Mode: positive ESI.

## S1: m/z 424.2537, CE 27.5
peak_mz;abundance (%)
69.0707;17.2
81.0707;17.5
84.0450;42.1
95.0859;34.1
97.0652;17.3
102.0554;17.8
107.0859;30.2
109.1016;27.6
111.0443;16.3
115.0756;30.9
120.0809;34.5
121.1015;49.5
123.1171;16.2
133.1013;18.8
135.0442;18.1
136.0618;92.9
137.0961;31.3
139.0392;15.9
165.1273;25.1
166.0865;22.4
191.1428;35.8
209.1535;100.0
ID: Ion formula probably C19H38NO9+.
Fragment ions: 69.0707 = C5H9+; 81.0707 = C6H9+; 95.0859 = C7H11+; 97.0652 = C6H9O+; 107.0859 = C8H11+; 109.1016 = C8H13+; 111.0443 = C6H7O2+; 115.0756 = C6H11O2+; 121.1015 = C9H13+; 123.1171 = C9H15+; 133.1013 = C10H13+; 135.0442 = C8H7O2+; 137.0961 = C9H13O+; 139.0392 = C7H7O3+; 165.1273 = C11H17O+; 166.0865 = C9H12NO2+; 191.1428 = C13H19O+; 209.1535 = C13H21O2+

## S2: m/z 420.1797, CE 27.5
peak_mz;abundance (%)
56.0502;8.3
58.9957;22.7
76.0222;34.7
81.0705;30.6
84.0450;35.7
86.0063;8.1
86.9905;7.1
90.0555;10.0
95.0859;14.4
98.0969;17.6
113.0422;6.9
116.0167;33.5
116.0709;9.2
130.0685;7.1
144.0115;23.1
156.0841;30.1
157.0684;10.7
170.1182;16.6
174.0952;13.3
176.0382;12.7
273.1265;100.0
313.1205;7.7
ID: Likely formula C17H29N3O7S ([M+H]+, ion C17H30N3O7S+).
Fragment ions: 56.0502 = C3H6N+; 58.9957 = C2H3S+; 76.0222 = C2H6NS+; 81.0705 = C6H9+; 84.0450 = C4H6NO+; 86.0063 = C3H4NS+; 86.9905 = C3H3OS+; 90.0555 = C3H8NO2+; 95.0859 = C7H11+; 98.0969 = C6H12N+; 113.0422 = C6H9S+; 116.0167 = C4H6NOS+; 116.0709 = C5H10NO2+; 130.0685 = C6H12NS+; 144.0115 = C5H6NO2S+; 156.0841 = C8H14NS+; 157.0684 = C8H13OS+; 170.1182 = C9H16NO2+; 174.0952 = C8H16NOS+; 176.0382 = C6H10NO3S+; 273.1265 = C12H21N2O3S+

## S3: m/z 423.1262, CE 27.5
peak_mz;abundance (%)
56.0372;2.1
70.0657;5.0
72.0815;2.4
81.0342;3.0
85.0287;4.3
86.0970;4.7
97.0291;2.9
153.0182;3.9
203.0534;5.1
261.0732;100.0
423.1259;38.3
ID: Likely formula C18H24O10 ([M+Na]+, ion C18H24NaO10+).
Fragment ions: 85.0287 = C4H5O2+; 203.0534 = C6H12NaO6+; 261.0732 = C12H14NaO5+; 423.1259 = C18H24NaO10+ (precursor)

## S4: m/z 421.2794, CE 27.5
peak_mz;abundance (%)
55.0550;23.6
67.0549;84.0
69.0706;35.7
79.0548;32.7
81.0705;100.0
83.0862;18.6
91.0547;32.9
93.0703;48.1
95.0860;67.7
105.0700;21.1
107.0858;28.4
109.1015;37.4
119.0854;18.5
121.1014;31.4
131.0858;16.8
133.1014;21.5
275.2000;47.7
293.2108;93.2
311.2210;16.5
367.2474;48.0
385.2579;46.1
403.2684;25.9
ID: A weak lead: MG 18:1;O4, C21H40O8, [M+H]+.
Fragment ions: 55.0550 = C4H7+; 67.0549 = C5H7+; 69.0706 = C5H9+; 79.0548 = C6H7+; 81.0705 = C6H9+; 83.0862 = C6H11+; 91.0547 = C7H7+; 93.0703 = C7H9+; 95.0860 = C7H11+; 105.0700 = C8H9+; 107.0858 = C8H11+; 109.1015 = C8H13+; 119.0854 = C9H11+; 121.1014 = C9H13+; 131.0858 = C10H11+; 133.1014 = C10H13+; 275.2000 = C18H27O2+; 293.2108 = C18H29O3+; 367.2474 = C21H35O5+ loss of 3 H2O; 385.2579 = C21H37O6+ loss of 2 H2O; 403.2684 = C21H39O7+ loss of H2O

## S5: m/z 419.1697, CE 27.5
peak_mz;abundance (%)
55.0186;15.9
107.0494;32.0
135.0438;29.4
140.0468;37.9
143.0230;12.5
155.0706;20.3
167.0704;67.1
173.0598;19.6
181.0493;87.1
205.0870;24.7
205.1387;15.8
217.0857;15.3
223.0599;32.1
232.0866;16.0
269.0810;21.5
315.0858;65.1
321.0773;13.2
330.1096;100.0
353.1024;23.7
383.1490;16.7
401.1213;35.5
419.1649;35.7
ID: Likely syringaresinol, COc1cc(C2OCC3C(c4cc(OC)c(O)c(OC)c4)OCC23)cc(OC)c1O (C22H26O8, [M+H]+).
Fragment ions: 55.0186 = C3H3O+; 107.0494 = C7H7O+; 135.0438 = C8H7O2+; 140.0468 = C7H8O3+•; 155.0706 = C8H11O3+ from *c1cc(OC)c(O)c(OC)c1; 167.0704 = C9H11O3+; 173.0598 = C11H9O2+; 181.0493 = C9H9O4+; 205.0870 = C12H13O3+; 217.0857 = C13H13O3+; 223.0599 = C11H11O5+; 269.0810 = C16H13O4+; 315.0858 = C17H15O6+; 330.1096 = C18H18O6+•; 353.1024 = C20H17O6+ loss of C2H10O2; 383.1490 = C22H23O6+ loss of 2 H2O
Ranked candidates for C22H26O8 [M+H]+: 0.78 syringaresinol, COc1cc(C2OCC3C(c4cc(OC)c(O)c(OC)c4)OCC23)cc(OC)c1O; 0.03 COc1cc(O)cc(OC)c1C1OCC2C(c3c(OC)cc(O)cc3OC)OCC12; 0.19 other

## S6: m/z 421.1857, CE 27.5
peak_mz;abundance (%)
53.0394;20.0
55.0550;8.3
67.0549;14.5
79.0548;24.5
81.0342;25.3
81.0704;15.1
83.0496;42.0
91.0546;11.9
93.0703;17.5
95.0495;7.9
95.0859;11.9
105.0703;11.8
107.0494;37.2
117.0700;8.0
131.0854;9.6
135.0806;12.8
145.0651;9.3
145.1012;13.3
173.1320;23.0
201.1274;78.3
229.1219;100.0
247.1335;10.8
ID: Likely Eupaformosanin, C=C1C(=O)OC2C=C(C)C(OC(C)=O)CC=C(C)CC(OC(=O)C(=CCO)CO)C12 (C22H28O8, [M+H]+).
Fragment ions: 53.0394 = C4H5+; 55.0550 = C4H7+; 67.0549 = C5H7+; 79.0548 = C6H7+; 81.0342 = C5H5O+; 81.0704 = C6H9+; 83.0496 = C5H7O+; 91.0546 = C7H7+; 93.0703 = C7H9+; 95.0495 = C6H7O+; 95.0859 = C7H11+; 105.0703 = C8H9+; 107.0494 = C7H7O+; 117.0700 = C9H9+; 131.0854 = C10H11+; 135.0806 = C9H11O+; 145.0651 = C10H9O+; 145.1012 = C11H13+; 173.1320 = C13H17+; 201.1274 = C14H17O+; 229.1219 = C15H17O2+; 247.1335 = C15H19O3+
Ranked candidates for C22H28O8 [M+H]+: 0.78 Eupaformosanin, C=C1C(=O)OC2C=C(C)C(OC(C)=O)CC=C(C)CC(OC(=O)C(=CCO)CO)C12; 0.22 other

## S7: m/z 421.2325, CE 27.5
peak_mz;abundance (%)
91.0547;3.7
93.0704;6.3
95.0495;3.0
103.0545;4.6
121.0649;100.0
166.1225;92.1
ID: Small ions: 166.1225 C10H16NO+, 121.0649 C8H9O+, 93.0704 C7H9+. Tentative formulas, best first: C22H33N2O6+ (87% of fragment height).

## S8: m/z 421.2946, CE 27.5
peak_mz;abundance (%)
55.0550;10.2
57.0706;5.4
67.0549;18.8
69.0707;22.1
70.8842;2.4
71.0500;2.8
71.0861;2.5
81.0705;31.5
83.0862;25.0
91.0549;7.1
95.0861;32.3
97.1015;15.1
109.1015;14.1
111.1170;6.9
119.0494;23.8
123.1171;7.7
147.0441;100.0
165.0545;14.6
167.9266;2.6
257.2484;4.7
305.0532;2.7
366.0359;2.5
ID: Tentatively O=C(C=Cc1ccc(O)cc1)OC(CCCCCCO)CCCCCCCCCO or a related isomer (C25H40O5, [M+H]+).
Fragment ions: 55.0550 = C4H7+; 57.0706 = C4H9+; 67.0549 = C5H7+; 69.0707 = C5H9+; 81.0705 = C6H9+; 83.0862 = C6H11+; 91.0549 = C7H7+; 95.0861 = C7H11+; 97.1015 = C7H13+; 109.1015 = C8H13+; 111.1170 = C8H15+; 119.0494 = C8H7O+; 123.1171 = C9H15+; 147.0441 = C9H7O2+; 165.0545 = C9H9O3+; 257.2484 = C16H33O2+
Ranked candidates for C25H40O5 [M+H]+: 0.32 O=C(C=Cc1ccc(O)cc1)OC(CCCCCCO)CCCCCCCCCO; 0.68 other

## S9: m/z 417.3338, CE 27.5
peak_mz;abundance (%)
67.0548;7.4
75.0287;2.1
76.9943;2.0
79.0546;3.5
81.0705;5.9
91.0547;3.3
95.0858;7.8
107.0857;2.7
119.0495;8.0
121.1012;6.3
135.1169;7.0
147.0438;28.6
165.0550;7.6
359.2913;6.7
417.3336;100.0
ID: Small ions: 135.1169 C10H15+, 121.1012 C9H13+, 107.0857 C8H11+, 95.0858 C7H11+, 91.0547 C7H7+, 79.0546 C6H7+, 67.0548 C5H7+. Tentative formulas, best first: C25H46NaO3+ (85% of fragment height).

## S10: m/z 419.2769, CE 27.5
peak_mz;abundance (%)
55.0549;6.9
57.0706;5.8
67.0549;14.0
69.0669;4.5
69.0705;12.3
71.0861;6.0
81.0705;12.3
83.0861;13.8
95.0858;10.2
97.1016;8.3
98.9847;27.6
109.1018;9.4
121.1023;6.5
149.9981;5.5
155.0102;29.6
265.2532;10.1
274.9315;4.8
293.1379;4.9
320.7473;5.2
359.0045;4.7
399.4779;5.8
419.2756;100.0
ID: Small ions: 109.1018 C8H13+, 97.1016 C7H13+, 95.0858 C7H11+, 83.0861 C6H11+, 81.0705 C6H9+, 71.0861 C5H11+, 69.0705 C5H9+.

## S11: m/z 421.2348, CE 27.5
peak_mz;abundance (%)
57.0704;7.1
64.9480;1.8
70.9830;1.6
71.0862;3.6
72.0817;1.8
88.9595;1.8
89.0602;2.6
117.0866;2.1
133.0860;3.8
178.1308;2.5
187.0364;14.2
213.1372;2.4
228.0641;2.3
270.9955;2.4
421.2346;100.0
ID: Small ions: 133.0860 C6H13O3+, 89.0602 C4H9O2+, 57.0704 C4H9+.

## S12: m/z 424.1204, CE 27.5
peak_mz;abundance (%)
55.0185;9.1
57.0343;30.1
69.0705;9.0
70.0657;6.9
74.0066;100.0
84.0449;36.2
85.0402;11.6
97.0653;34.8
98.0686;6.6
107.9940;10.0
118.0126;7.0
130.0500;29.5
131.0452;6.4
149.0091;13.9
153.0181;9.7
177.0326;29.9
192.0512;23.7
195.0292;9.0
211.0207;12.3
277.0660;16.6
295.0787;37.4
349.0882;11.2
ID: Losses from the precursor: C2H5NO2 to 349.0882, C5H7NO3 to 295.0787. Small ions: 130.0500 C5H8NO3+, 97.0653 C6H9O+, 85.0402 C3H5N2O+, 84.0449 C4H6NO+, 70.0657 C4H8N+.

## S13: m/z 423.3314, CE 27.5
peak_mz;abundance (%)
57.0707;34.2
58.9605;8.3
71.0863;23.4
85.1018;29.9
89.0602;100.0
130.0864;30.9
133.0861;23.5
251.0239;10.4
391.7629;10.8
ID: Tentatively CCCCCCCCCCOCCOCCOCCOCCOCCOCCO or a related isomer (C22H46O7, [M+H]+).
Fragment ions: 57.0707 = C4H9+; 71.0863 = C5H11+; 85.1018 = C6H13+; 89.0602 = C4H9O2+; 133.0861 = C6H13O3+
Ranked candidates for C22H46O7 [M+H]+: 0.57 CCCCCCCCCCOCCOCCOCCOCCOCCOCCO; 0.43 other

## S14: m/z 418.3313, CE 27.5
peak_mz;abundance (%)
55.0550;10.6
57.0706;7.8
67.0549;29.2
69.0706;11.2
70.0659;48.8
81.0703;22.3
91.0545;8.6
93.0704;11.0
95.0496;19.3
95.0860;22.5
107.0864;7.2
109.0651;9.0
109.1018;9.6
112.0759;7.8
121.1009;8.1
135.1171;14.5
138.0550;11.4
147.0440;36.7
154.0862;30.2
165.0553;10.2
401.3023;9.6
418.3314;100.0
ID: Likely formula C26H43NO3 ([M+H]+, ion C26H44NO3+).
Fragment ions: 55.0550 = C4H7+; 57.0706 = C4H9+; 67.0549 = C5H7+; 69.0706 = C5H9+; 70.0659 = C4H8N+; 81.0703 = C6H9+; 91.0545 = C7H7+; 93.0704 = C7H9+; 95.0496 = C6H7O+; 95.0860 = C7H11+; 107.0864 = C8H11+; 109.0651 = C7H9O+; 109.1018 = C8H13+; 112.0759 = C6H10NO+; 121.1009 = C9H13+; 135.1171 = C10H15+; 138.0550 = C7H8NO2+; 147.0440 = C9H7O2+; 154.0862 = C8H12NO2+; 165.0553 = C9H9O3+; 418.3314 = C26H44NO3+ (precursor)

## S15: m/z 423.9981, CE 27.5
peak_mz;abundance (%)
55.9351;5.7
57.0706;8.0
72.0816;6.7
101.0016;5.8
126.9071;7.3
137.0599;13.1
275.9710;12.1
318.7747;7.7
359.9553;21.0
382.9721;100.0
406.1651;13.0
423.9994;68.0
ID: Reads as inorganic or metal-containing ion.

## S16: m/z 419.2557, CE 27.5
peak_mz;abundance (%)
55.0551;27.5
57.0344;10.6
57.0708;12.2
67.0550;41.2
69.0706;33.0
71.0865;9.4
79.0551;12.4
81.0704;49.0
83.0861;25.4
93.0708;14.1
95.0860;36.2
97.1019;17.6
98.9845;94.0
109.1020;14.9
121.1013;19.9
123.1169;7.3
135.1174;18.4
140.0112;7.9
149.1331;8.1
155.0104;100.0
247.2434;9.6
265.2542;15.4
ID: Tentatively CPA(18:1(9Z)/0:0), CCCCCCCCC=CCCCCCCCC(=O)OCC1COP(=O)(O)O1 or a related isomer (C21H39O6P, [M+H]+).
Fragment ions: 55.0551 = C4H7+; 57.0344 = C3H5O+; 57.0708 = C4H9+; 67.0550 = C5H7+; 69.0706 = C5H9+; 71.0865 = C5H11+; 79.0551 = C6H7+; 81.0704 = C6H9+; 83.0861 = C6H11+; 93.0708 = C7H9+; 95.0860 = C7H11+; 97.1019 = C7H13+; 98.9845 = H4O4P+; 109.1020 = C8H13+; 121.1013 = C9H13+; 123.1169 = C9H15+; 135.1174 = C10H15+; 149.1331 = C11H17+; 155.0104 = C3H8O5P+

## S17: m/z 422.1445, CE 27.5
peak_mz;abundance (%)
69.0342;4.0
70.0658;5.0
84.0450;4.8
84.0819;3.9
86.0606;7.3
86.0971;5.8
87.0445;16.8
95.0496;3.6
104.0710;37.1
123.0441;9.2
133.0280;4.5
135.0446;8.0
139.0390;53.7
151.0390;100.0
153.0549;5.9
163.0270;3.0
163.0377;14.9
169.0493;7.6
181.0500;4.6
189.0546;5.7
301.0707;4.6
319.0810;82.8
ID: Likely formula C20H23NO9 ([M+H]+, ion C20H24NO9+).
Fragment ions: 69.0342 = C4H5O+; 70.0658 = C4H8N+; 84.0450 = C4H6NO+; 86.0606 = C4H8NO+; 86.0971 = C5H12N+; 87.0445 = C4H7O2+; 104.0710 = C4H10NO2+; 123.0441 = C7H7O2+; 133.0280 = C8H5O2+; 135.0446 = C8H7O2+; 139.0390 = C7H7O3+; 151.0390 = C8H7O3+; 153.0549 = C8H9O3+; 169.0493 = C8H9O4+; 181.0500 = C9H9O4+; 189.0546 = C11H9O3+; 301.0707 = C16H13O6+; 319.0810 = C16H15O7+
Ranked candidates for C20H23NO9 [M+H]+: 0.12 O=C(O)CCCNCc1c(O)cc(O)c2c1OC(c1cc(O)c(O)c(O)c1)C(O)C2 (in silico); 0.88 other

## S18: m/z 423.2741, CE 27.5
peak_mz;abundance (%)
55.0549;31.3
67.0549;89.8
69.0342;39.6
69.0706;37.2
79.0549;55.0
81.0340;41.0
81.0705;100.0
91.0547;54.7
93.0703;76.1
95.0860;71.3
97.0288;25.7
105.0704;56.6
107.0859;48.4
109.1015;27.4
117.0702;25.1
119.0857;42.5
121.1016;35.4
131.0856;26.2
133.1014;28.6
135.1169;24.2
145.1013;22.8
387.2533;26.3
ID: Losses from the precursor: 2 H2O to 387.2533. Small ions: 145.1013 C11H13+, 135.1169 C10H15+, 133.1014 C10H13+, 131.0856 C10H11+, 121.1016 C9H13+, 119.0857 C9H11+, 117.0702 C9H9+, 109.1015 C8H13+, 107.0859 C8H11+, 105.0704 C8H9+, 97.0288 C5H5O2+, 95.0860 C7H11+, 93.0703 C7H9+, 91.0547 C7H7+, 81.0705 C6H9+, 81.0340 C5H5O+.

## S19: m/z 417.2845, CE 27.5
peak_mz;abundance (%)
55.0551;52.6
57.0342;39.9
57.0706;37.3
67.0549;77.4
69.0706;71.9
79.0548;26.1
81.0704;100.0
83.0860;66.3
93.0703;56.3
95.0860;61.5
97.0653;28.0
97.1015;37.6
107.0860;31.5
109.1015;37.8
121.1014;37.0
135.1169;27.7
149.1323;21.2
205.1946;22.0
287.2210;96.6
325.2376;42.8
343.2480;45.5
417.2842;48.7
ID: Likely formula C22H40O7 ([M+H]+, ion C22H41O7+).
Fragment ions: 55.0551 = C4H7+; 57.0342 = C3H5O+; 57.0706 = C4H9+; 67.0549 = C5H7+; 69.0706 = C5H9+; 79.0548 = C6H7+; 81.0704 = C6H9+; 83.0860 = C6H11+; 93.0703 = C7H9+; 95.0860 = C7H11+; 97.0653 = C6H9O+; 97.1015 = C7H13+; 107.0860 = C8H11+; 109.1015 = C8H13+; 121.1014 = C9H13+; 135.1169 = C10H15+; 149.1323 = C11H17+; 205.1946 = C15H25+; 325.2376 = C19H33O4+ loss of C3H8O3; 343.2480 = C19H35O5+ loss of C3H6O2; 417.2842 = C22H41O7+ (precursor)

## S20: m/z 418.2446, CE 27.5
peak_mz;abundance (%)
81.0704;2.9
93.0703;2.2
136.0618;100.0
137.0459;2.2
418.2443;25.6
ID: Ion formula probably C21H32N5O4+.
Fragment ions: 136.0618 = C5H6N5+; 418.2443 = C21H32N5O4+ (precursor)
Ranked candidates for C21H31N5O4 [M+H]+: 0.16 CCCCOCC12OC(n3cnc4c(N)ncnc43)C(OC13CC3)C2OCCCC; 0.84 other

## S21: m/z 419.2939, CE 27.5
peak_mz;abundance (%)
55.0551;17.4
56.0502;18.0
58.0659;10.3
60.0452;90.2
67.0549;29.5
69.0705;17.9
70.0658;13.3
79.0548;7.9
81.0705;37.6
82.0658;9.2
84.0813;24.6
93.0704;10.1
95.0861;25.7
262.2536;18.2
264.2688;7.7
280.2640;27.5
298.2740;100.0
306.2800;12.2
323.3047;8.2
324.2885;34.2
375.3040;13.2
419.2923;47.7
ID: Losses from the precursor: CO2 to 375.3040. Small ions: 95.0861 C7H11+, 93.0704 C7H9+, 84.0813 C5H10N+, 79.0548 C6H7+, 69.0705 C5H9+.

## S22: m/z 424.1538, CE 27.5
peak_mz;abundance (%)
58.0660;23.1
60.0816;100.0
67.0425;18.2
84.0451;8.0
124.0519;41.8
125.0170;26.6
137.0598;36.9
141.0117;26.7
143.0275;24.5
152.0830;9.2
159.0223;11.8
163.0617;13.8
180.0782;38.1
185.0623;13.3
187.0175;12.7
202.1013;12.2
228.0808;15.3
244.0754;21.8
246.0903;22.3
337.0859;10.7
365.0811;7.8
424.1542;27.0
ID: No confident match or formula.

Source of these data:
Species named by the depositors: Ginkgo biloba
Acquired on: Q Exactive
Dataset: Reference metabolome of Ginkgo biloba, several tissues, redundant spectra removed
